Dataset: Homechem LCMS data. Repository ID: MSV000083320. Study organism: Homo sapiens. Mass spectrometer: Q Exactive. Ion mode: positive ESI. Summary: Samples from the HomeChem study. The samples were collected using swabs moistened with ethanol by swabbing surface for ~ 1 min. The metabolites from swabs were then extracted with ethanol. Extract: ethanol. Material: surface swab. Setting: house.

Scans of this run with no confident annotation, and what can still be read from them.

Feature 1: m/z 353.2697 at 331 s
79.0545:43[C6H7+] 81.0702:91[C6H9+] 93.0700:75[C7H9+] 95.0857:88[C7H11+] 107.0857:69[C8H11+] 109.1013:49[C8H13+] 121.1013:63[C9H13+] 131.0857:40[C10H11+] 135.1169:47[C10H15+] 145.1013:35[C11H13+] 149.1327:42[C11H17+] 173.1326:33[C13H17+] 243.2108:45[C18H27+] 261.2217:100[C18H29O+]
-> Tentatively the lipid MG 18:3 (C21H36O4, [M+H]+). (p = 0.57)

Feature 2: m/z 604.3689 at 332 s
83.0857:12[C6H11+] 97.1013:45[C7H13+] 107.0856:14[C8H11+] 109.1013:32[C8H13+] 125.0962:68[C8H13O+] 171.1019:17[C9H15O3+] 189.1122:60[C9H17O4+] 227.1281:100[C12H19O4+] 381.2272:11[C21H33O6+] 397.2222:26[C21H33O7+] 399.2383:53[C21H35O7+] 415.2335:21[C21H35O8+] 551.3198:11[C30H47O9+] 569.3325:30[C30H49O10+]
-> Tentative composition C30H54NO11+.

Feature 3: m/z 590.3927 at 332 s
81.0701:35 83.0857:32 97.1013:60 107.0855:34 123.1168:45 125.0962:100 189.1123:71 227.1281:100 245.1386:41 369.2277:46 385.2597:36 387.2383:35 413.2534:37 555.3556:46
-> Mass differences fit H2O + NH3 to 555.3556. By mass alone: 125.0962 C8H13O+, 123.1168 C9H15+, 107.0855 C8H11+, 97.1013 C7H13+, 83.0857 C6H11+, 81.0701 C6H9+. Candidate ion formulas, none certain: C30H56NO10+, score 0.25. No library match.

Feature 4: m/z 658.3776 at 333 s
97.1013:20[C7H13+] 107.0856:10[C8H11+] 125.0962:31[C8H13O+] 135.1169:14[C10H15+] 145.1014:7[C11H13+] 153.0910:7[C9H13O2+] 163.1120:27[C11H15O+] 171.1017:8[C9H15O3+] 189.1123:29[C9H17O4+] 227.1281:100[C12H19O4+] 397.2224:30[C21H33O7+] 415.2330:17[C21H35O8+] 453.2490:28[C24H37O8+] 623.3431:21[C33H51O11+]
-> Tentative composition C33H56NO12+. A better scan would help confirm this. (p = 0.64)

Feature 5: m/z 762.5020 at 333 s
83.0857:12[C6H11+] 97.1013:44[C7H13+] 107.0856:17[C8H11+] 109.1013:14[C8H13+] 125.0962:67[C8H13O+] 153.0911:14[C9H13O2+] 171.1019:17[C9H15O3+] 189.1123:57[C9H17O4+] 227.1281:100[C12H19O4+] 397.2225:30[C21H33O7+] 399.2381:18[C21H35O7+] 415.2330:30[C21H35O8+] 439.2695:20[C24H39O7+] 591.3531:13
-> Likely formula C39H68O13 ([M+NH4]+, ion C39H72NO13+). (p = 0.75)

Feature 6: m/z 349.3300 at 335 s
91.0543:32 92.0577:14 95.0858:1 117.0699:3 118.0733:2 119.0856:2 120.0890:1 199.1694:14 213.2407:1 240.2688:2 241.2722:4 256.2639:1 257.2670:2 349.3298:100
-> The ion is C23H42NO+. Likely class: Benzene and substituted derivatives. What was isolated is the M+1 isotope of that ion. (p = 0.93)

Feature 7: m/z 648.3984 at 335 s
97.1014:45[C7H13+] 107.0859:25[C8H11+] 125.0962:72[C8H13O+] 135.1169:29[C10H15+] 153.0912:26[C9H13O2+] 189.1124:58[C9H17O4+] 217.1439:27[C11H21O4+] 227.1281:100[C12H19O4+] 255.1593:45[C14H23O4+] 415.2326:23[C21H35O8+] 425.2543:47[C23H37O7+] 443.2645:39[C23H39O8+] 595.3444:25 613.3594:22[C32H53O11+]
-> Tentative composition C32H58NO12+.

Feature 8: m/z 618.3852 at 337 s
81.0702:18[C6H9+] 83.0859:14[C6H11+] 97.1014:39[C7H13+] 107.0857:15[C8H11+] 123.1170:25[C9H15+] 125.0963:61[C8H13O+] 133.1014:14[C10H13+] 171.1024:12[C9H15O3+] 189.1125:55[C9H17O4+] 227.1282:100[C12H19O4+] 397.2229:39[C21H33O7+] 413.2543:48[C22H37O7+] 415.2333:22[C21H35O8+] 583.3495:34[C31H51O10+]
-> Tentative composition C31H56NO11+.

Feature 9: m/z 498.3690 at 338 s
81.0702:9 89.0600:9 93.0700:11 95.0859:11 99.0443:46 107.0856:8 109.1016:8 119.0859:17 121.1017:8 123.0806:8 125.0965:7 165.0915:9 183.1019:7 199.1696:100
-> By mass alone: 125.0965 C8H13O+, 123.0806 C8H11O+, 121.1017 C9H13+, 119.0859 C9H11+, 109.1016 C8H13+, 107.0856 C8H11+, 99.0443 C5H7O2+, 95.0859 C7H11+, 93.0700 C7H9+, 89.0600 C4H9O2+, 81.0702 C6H9+. Candidate ion formulas, none certain: C30H48N3O3+, score 0.16. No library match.

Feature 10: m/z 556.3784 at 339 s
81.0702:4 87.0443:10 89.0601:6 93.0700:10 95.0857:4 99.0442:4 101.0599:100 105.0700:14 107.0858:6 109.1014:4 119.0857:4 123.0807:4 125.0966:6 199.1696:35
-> By mass alone: 125.0966 C8H13O+, 107.0858 C8H11+, 105.0700 C8H9+, 101.0599 C5H9O2+, 93.0700 C7H9+, 89.0601 C4H9O2+, 87.0443 C4H7O2+. Candidate ion formulas, none certain: C37H50NO3+, score 0.43. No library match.

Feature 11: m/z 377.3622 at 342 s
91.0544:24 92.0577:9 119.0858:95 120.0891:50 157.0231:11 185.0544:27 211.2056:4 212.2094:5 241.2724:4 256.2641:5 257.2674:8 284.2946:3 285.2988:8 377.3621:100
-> Tentative composition C25H46NO+. What was isolated is the M+1 isotope of that ion. (p = 0.61)

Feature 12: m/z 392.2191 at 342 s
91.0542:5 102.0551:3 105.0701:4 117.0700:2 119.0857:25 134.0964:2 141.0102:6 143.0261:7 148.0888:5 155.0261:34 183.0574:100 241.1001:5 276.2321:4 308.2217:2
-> By mass alone: 119.0857 C9H11+, 91.0542 C7H7+. Formula: undetermined. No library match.

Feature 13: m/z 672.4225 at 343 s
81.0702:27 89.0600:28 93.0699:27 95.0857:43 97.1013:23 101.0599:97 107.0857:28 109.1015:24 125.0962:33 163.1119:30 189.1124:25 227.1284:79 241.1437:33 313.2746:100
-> By mass alone: 163.1119 C11H15O+, 125.0962 C8H13O+, 109.1015 C8H13+, 107.0857 C8H11+, 101.0599 C5H9O2+, 97.1013 C7H13+, 95.0857 C7H11+, 93.0699 C7H9+, 89.0600 C4H9O2+, 81.0702 C6H9+. Candidate ion formulas, none certain: C37H58N3O8+, score 0.08. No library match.

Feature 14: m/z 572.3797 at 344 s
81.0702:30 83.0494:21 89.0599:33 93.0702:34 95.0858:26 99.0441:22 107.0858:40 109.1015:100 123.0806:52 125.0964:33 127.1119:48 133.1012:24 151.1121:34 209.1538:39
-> Candidate ion formulas, none certain: C30H54NO9+, score 0.79. If C30H54NO9+: peaks explained: 209.1538 C13H21O2+, 151.1121 C10H15O+, 133.1012 C10H13+, 127.1119 C8H15O+, 125.0964 C8H13O+, 123.0806 C8H11O+, 109.1015 C8H13+, 107.0858 C8H11+, 99.0441 C5H7O2+, 95.0858 C7H11+, 93.0702 C7H9+, 89.0599 C4H9O2+, 83.0494 C5H7O+, 81.0702 C6H9+. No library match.

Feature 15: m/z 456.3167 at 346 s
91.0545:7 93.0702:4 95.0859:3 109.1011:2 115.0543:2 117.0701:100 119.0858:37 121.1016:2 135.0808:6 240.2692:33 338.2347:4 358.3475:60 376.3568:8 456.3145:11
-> Candidate ion formulas, none certain: C25H46NO4S+, score 0.61. The first would be C25H45NO4S as [M+H]+. If C25H46NO4S+: fragments: 376.3568 C25H46NO+, 358.3475 C25H44N+, 338.2347 C19H32NO4+, 240.2692 C16H34N+, 135.0808 C9H11O+, 119.0858 C9H11+, 117.0701 C9H9+, 93.0702 C7H9+, 91.0545 C7H7+. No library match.
